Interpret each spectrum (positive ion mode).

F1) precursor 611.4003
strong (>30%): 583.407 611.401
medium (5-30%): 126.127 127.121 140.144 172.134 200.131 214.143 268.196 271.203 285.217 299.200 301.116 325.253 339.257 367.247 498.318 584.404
Ion formula probably C31H55N4O8+. Estimated probability 0.50. Retention 6.6 min.
Peaks: 611.401 precursor | 583.407 C30H55N4O7+ (CO lost) | 339.257 C14H35N4O5+ | 325.253 C23H33O+ | 299.200 C20H27O2+ | 285.217 C15H29N2O3+ | 214.143 C11H20NO3+ | 172.134 C9H18NO2+ | 140.144 C9H18N+ | 127.121 C7H15N2+ | 126.127 C8H16N+

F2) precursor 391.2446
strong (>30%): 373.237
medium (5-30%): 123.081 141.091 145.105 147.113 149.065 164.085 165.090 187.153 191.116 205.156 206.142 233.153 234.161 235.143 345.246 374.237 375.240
Ion C21H36NaO5+, likely [M+Na]+ of C21H36O5; structure open. Estimated probability 0.76. Retention 5.6 min.
Structure candidates for C21H36O5 [M+Na]+, most likely first: Carboprost, CCCCCC(C)(O)C=CC1C(O)CC(O)C1CC=CCCCC(=O)O (39%) | other (61%)
Peaks: 373.237 C21H34NaO4+ (H2O lost) | 205.156 C12H22NaO+ | 165.090 C10H13O2+ | 141.091 C8H13O2+ | 123.081 C8H11O+

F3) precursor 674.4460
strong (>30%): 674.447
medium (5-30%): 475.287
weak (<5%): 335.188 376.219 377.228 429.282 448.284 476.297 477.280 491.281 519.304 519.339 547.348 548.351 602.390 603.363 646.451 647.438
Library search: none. No confident formula. Neutral losses: HCN to 647.438, CO to 646.451. Retention 6.5 min.

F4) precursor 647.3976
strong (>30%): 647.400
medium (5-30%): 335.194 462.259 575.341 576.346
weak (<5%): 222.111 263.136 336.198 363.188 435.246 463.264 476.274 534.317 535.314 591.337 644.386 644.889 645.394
Ion formula probably C32H56N4NaO8+. Estimated probability 0.82. Retention 6.9 min.
Structure candidates for C32H56N4O8 [M+Na]+, most likely first: Sporidesmolide-III, CC(C)CC1NC(=O)C(C(C)C)NC(=O)C(C(C)C)OC(=O)C(CC(C)C)NC(=O)C(C(C)C)NC(=O)C(C(C)C)OC1=O (43%) | CCC(C)C1NC(=O)C(C(C)C)OC(=O)C(C(C)C)NC(=O)C(CC(C)C)NC(=O)C(C(C)C)OC(=O)C(C(C)C)NC1=O (in silico) (3%) | other (54%)
Peaks: 591.337 C28H48N4NaO8+ (C4H8 lost)

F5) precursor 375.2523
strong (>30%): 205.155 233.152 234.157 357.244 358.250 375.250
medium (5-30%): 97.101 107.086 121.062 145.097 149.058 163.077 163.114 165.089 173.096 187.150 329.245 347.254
Ion C23H35O4+, likely [M+H]+ of C23H34O4; structure open. Estimated probability 0.76. Retention 5.0 min.
Peaks: 375.250 precursor | 357.244 C23H33O3+ (H2O lost) | 329.245 C22H33O2+ (CH2O2 lost) | 233.152 C15H21O2+ | 173.096 C12H13O+ | 149.058 C9H9O2+ | 107.086 C8H11+ | 97.101 C7H13+

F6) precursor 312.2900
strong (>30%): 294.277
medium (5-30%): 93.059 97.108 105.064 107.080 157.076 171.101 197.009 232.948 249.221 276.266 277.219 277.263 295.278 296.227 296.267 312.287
Ion formula probably C19H38NO2+. Estimated probability 0.86. Retention 5.0 min.
Peaks: 312.287 precursor | 294.277 C19H36NO+ (H2O lost) | 276.266 C19H34N+ (2 H2O lost) | 249.221 C17H29O+ (C2H9NO lost)

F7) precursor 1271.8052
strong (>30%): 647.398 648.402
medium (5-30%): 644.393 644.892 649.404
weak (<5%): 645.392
Ion formula C64H112N8NaO16+; adduct and structure open. This ion alone may not settle the call. Some main peaks are unassigned, so the spectrum may be mixed. Retention 6.9 min.

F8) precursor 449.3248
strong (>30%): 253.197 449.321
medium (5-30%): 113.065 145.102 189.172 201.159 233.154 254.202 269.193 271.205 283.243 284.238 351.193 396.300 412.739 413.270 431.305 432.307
Ion formula probably C27H45O5+. Retention 4.9 min.

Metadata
Organism listed for the study: Fungi
Mass spectrometer: maXis
Study design: A collection of fungal isolates from varied environments profiled by LC-MS on a maXis instrument for the GNPS platform.
Method: maXis
Dataset: Fungi Collection
